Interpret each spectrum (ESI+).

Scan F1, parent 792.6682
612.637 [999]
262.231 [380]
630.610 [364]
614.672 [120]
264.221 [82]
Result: Ion formula probably C48H90NO7+. Retention time: 3697 s.

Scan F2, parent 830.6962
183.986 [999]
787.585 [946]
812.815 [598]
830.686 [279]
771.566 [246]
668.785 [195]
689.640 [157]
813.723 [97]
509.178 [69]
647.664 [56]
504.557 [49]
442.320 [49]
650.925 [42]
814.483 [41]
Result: Ion formula probably C48H97NO7P+. A better scan would help confirm this. Much of the strong signal is not assigned to this ion. Retention time: 3754 s.

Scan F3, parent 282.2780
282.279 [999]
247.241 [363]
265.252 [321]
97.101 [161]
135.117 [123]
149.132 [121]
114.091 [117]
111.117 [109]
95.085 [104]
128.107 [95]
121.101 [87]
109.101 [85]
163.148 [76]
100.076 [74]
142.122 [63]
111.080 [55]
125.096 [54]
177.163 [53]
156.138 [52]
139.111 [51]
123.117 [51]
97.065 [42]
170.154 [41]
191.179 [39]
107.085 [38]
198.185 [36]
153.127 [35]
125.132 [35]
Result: A weak lead: FA 18:1 amide, C18H35NO, [M+H]+. (p = 0.50). Retention time: 3747 s.
Fragment ions: 282.279 C18H36NO+ precursor | 265.252 C18H33O+ (loss of NH3) | 247.241 C18H31+ (loss of H2O + NH3) | 198.185 C12H24NO+ (loss of C6H12) | 170.154 C10H20NO+ | 156.138 C9H18NO+ | 153.127 C10H17O+ | 149.132 C11H17+ | 142.122 C8H16NO+ | 139.111 C9H15O+ | 135.117 C10H15+ | 128.107 C7H14NO+ | 125.132 C9H17+ | 125.096 C8H13O+ | 123.117 C9H15+ | 121.101 C9H13+ | 114.091 C6H12NO+ | 111.117 C8H15+ | 111.080 C7H11O+ | 109.101 C8H13+ | 107.085 C8H11+ | 100.076 C5H10NO+ | 97.101 C7H13+ | 97.065 C6H9O+ | 95.085 C7H11+

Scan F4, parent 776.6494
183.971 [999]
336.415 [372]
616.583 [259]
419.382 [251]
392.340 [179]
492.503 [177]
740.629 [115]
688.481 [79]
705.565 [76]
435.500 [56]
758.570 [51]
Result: Ion formula probably C44H91NO7P+. A better scan would help confirm this. Retention time: 3708 s.

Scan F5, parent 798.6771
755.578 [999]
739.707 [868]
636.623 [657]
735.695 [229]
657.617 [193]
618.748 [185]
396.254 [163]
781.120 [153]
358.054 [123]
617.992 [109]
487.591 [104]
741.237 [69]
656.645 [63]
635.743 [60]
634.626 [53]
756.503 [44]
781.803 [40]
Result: Composition C47H92NO8+; not identified further. A better scan would help confirm this. Much of the strong signal is not assigned to this ion. Retention time: 3748 s.

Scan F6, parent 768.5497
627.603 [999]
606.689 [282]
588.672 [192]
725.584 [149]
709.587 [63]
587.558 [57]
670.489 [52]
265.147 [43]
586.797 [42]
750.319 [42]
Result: Ion formula probably C43H79NO8P+. A better scan would help confirm this. Much of the strong signal is not assigned to this ion. Retention time: 3730 s.

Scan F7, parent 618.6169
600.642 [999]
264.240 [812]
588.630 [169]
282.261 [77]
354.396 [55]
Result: Reads as inorganic or metal-containing ion. (p = 0.80). Retention time: 3733 s.

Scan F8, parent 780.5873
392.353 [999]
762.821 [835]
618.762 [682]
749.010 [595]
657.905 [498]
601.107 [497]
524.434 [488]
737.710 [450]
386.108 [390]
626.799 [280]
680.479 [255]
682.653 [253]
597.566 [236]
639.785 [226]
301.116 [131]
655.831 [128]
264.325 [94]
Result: Probably PE 40:3, C45H84NO8P, as [M+H-H2O]+. Retention time: 3705 s.

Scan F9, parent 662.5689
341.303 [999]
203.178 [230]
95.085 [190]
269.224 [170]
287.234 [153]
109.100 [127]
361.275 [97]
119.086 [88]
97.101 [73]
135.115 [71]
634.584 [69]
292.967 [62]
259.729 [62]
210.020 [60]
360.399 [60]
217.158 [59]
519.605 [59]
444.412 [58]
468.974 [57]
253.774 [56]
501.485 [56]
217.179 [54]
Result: Ion formula probably C41H76NO5+. Retention time: 3707 s.
Fragment ions: 501.485 C31H65O4+ | 341.303 C21H41O3+ | 217.179 C12H25O3+ | 217.158 C15H21O+ | 203.178 C15H23+ | 119.086 C9H11+ | 109.100 C8H13+ | 97.101 C7H13+ | 95.085 C7H11+

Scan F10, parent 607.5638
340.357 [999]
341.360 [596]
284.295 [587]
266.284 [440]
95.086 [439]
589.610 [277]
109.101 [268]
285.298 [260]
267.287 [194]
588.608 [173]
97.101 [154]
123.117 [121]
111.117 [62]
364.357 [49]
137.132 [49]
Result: By mass alone: 123.117 C9H15+, 111.117 C8H15+, 109.101 C8H13+, 97.101 C7H13+, 95.086 C7H11+. No formula scored well. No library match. Retention time: 3712 s.

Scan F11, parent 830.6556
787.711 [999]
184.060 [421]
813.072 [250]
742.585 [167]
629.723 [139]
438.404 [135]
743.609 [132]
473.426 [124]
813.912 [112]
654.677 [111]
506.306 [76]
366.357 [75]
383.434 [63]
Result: Ion formula probably C47H93NO8P+. A better scan would help confirm this. Retention time: 3693 s.

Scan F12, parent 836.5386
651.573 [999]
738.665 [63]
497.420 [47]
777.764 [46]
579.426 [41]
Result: Composition C46H79NO10P+; not identified further. A better scan would help confirm this. Retention time: 3715 s.

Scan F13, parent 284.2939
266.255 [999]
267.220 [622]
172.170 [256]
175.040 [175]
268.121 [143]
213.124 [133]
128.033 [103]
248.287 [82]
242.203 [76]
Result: Likely formula C18H37NO ([M+H]+, ion C18H38NO+). Retention time: 3704 s.

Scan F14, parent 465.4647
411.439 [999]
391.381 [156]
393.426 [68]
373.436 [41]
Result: Ion formula probably C31H61O2+. Another ion of the same compound would help confirm this. Retention time: 3745 s.

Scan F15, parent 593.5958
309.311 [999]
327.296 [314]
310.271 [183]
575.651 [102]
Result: Ion formula probably C38H77N2O2+. A better scan would help confirm this. Much of the strong signal is not assigned to this ion. Retention time: 3751 s.

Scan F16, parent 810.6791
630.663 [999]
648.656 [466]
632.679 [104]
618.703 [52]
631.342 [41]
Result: Ion formula probably C48H92NO8+. A better scan would help confirm this. Retention time: 3749 s.

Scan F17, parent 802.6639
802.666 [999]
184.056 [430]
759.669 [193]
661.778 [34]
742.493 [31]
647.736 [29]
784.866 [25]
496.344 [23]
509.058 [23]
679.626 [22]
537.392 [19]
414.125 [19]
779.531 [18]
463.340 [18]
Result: Ion formula probably C46H93NO7P+. A better scan would help confirm this. Retention time: 3723 s.

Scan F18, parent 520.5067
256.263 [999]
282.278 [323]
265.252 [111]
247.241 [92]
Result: Tentatively N-hexadecanoyloctadec-9-enamide, CCCCCCCCC=CCCCCCCCC(=O)NC(=O)CCCCCCCCCCCCCCC or a related isomer (C34H65NO2, [M+H]+). (p = 0.61). Retention time: 3742 s.
Ranked candidates for C34H65NO2 [M+H]+: N-hexadecanoyloctadec-9-enamide, CCCCCCCCC=CCCCCCCCC(=O)NC(=O)CCCCCCCCCCCCCCC (0.61) | something else (0.39)
Fragment ions: 282.278 C18H36NO+ | 265.252 C18H33O+ | 256.263 C16H34NO+ | 247.241 C18H31+

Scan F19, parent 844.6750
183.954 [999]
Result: Ion formula probably C48H95NO8P+. A better scan would help confirm this. (p = 0.79). Retention time: 3740 s.

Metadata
Sample origin: Mus musculus
Mass spectrometer: LTQ Orbitrap Velos
Study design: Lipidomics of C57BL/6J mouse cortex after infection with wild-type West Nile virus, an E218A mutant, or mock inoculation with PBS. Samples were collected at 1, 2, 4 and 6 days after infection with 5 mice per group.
Sample: time: 2 days; method: LC-MS/MS lipidomics, positive mode, C18 150 mm; treatment: wild-type West Nile virus; strain: C57BL/6J; material: brain cortex; extract: MPLEx chloroform/methanol, lipid phase
Study: Mouse cortex lipidome response to West Nile Virus
MassIVE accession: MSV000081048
